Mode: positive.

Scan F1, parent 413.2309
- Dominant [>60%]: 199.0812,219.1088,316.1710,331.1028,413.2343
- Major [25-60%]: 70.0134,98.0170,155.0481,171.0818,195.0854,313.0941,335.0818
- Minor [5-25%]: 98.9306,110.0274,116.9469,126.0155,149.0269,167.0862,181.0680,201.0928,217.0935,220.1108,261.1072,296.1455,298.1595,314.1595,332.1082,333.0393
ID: Unknown. Elutes at 2.0 min.

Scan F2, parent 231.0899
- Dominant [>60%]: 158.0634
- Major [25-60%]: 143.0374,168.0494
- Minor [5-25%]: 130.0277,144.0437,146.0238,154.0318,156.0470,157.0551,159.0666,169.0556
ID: Formula candidates: C8H15N4O2S+ 0.30. Elutes at 2.0 min.

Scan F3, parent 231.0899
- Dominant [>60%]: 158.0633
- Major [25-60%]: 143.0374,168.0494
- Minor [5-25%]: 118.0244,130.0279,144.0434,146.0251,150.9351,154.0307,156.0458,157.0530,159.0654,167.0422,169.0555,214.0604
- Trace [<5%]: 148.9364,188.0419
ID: Formula candidates: C8H15N4O2S+ 0.21. Elutes at 2.0 min.

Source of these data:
Organism: Pseudomonas fluorescens
Instrument: impact HD
Medium: DSMZ medium 830
Extract: methanol
Strain: DSM 106121
Setting: growth temperature 28 C
Dataset: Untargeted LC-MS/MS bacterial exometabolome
Keywords: Natural products
